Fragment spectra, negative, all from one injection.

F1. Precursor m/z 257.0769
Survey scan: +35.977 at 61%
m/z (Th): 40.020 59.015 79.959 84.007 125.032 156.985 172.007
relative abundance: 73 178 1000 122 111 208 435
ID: By mass alone: 59.015 C2H3O2-, 40.020 C2H2N-. Elutes at 2.1 min. CE 30.

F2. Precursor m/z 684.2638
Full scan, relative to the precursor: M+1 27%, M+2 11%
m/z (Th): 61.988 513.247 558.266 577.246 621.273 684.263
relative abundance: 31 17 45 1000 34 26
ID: Candidate ion formulas, none certain: C28H47NO16P-, score 0.49. Elutes at 2.1 min. CE 30.

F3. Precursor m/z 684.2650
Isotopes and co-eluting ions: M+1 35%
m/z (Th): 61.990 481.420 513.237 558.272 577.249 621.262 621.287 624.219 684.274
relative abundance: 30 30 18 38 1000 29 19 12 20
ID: Candidate ion formulas, none certain: C35H42NO13-, score 0.45. Elutes at 2.1 min. CE 30.

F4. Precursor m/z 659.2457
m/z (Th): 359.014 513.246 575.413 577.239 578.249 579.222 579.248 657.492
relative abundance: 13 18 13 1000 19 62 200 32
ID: Candidate ion formulas, none certain: C30H44O14P-, score 0.41. Elutes at 2.1 min. CE 30.

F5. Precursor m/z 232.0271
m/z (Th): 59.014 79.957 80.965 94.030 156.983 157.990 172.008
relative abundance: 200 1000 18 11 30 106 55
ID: Candidate ion formulas, none certain: C8H10NO5S-, score 0.65. If right, neutral C8H11NO5S, [M-H]-. Under C8H10NO5S-: fragments: 172.008 C6H6NO3S-, 59.014 C2H3O2-. Elutes at 2.0 min. CE 30.

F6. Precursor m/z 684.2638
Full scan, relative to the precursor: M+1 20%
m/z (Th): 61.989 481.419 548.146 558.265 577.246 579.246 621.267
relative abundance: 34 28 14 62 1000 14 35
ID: Candidate ion formulas, none certain: C35H42NO13-, score 0.54. If right, neutral C35H43NO13, [M-H]-. Elutes at 2.1 min. CE 30.

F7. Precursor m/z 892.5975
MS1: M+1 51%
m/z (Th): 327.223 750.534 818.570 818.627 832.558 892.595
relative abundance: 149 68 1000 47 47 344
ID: Ion C46H86NO15-, likely [M+CH3COO]- of C44H83NO13; structure open. Elutes at 2.1 min. CE 30.
Peak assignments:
- 892.595: C46H86NO15- (precursor)
- 818.570: C44H82O13-•
- 750.534: C39H76NO12-

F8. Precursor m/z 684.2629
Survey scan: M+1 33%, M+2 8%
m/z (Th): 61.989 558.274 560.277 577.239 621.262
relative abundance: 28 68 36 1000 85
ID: Candidate ion formulas, none certain: C28H47NO16P-, score 0.45; C42H38NO8-, score 0.19. Elutes at 2.0 min. CE 30.

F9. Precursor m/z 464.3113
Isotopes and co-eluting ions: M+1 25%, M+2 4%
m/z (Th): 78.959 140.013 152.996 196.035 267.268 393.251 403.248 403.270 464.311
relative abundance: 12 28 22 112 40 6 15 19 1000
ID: Ion formula C23H47NO6P-; adduct and structure open. Elutes at 2.0 min. CE 30.

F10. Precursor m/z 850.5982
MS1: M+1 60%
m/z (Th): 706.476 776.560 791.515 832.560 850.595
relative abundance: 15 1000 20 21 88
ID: Probably PC O-38:6, C46H82NO7P, as [M+CH3COO]-. A better scan would help confirm this. Elutes at 2.1 min. CE 30.
Peak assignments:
- 850.595: C48H85NO9P- (precursor)
- 776.560: C45H79NO7P- (C3H6O2 lost)

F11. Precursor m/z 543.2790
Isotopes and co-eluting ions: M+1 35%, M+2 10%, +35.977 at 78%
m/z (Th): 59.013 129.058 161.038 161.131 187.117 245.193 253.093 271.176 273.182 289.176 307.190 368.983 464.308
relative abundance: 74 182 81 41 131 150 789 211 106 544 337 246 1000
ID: Ion formula probably C27H43O11-. A better scan would help confirm this. Much of the strong signal is not assigned to this ion. Elutes at 2.0 min. CE 30.

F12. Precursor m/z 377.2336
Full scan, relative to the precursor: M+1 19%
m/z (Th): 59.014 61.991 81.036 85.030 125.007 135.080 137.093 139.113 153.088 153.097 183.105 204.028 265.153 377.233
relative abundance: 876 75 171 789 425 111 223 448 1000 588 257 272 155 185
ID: Ion formula probably C22H33O5-. Much of the strong signal is not assigned to this ion. Elutes at 2.1 min. CE 30.

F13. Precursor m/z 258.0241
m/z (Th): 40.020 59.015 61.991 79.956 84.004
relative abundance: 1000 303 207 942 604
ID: By mass alone: 40.020 C2H2N-. Candidate ion formulas, none certain: C13H8NO3S-, score 0.30. Elutes at 2.1 min. CE 30.

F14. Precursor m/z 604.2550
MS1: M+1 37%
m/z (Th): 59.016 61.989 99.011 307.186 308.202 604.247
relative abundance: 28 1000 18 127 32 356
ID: Candidate ion formulas, none certain: C22H42N3O16-, score 0.15. Elutes at 2.1 min. CE 30.

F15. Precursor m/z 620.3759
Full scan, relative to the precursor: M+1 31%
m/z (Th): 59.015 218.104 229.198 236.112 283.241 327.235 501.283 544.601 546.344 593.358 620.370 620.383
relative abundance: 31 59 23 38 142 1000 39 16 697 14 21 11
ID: Candidate ion formulas, none certain: C27H59NO12P-, score 0.57. Under C27H59NO12P-: peaks explained: 546.344 C24H53NO10P-, 327.235 C22H31O2-, 283.241 C21H31-, 218.104 C9H16NO5-. Elutes at 2.1 min. CE 30.

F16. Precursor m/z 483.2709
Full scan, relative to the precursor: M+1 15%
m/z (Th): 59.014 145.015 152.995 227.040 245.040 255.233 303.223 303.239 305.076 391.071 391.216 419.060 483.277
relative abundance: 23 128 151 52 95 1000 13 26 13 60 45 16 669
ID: Tentatively the lipid LPG 16:0 (C22H45O9P, [M-H]-). Elutes at 2.1 min. CE 30.
Peak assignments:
- 483.277: C22H44O9P- (precursor)
- 255.233: C16H31O2-
- 152.995: C3H6O5P-
- 145.015: C5H5O5-

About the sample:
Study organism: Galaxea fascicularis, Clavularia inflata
MS platform: ABI Sciex 6600 TripleTOF
Preparation in this study: Frozen holobiont ground, extracted with methanol/acetonitrile/water (2:2:1), dried, reconstituted in acetonitrile/water; HILIC (BEH Amide) LC-MS/MS on TripleTOF 6600, IDA, positive and negative modes.
Sample: method: HILIC, negative mode; treatment: heat stress (33 °C); time: 72 h; material: whole coral holobiont
Title: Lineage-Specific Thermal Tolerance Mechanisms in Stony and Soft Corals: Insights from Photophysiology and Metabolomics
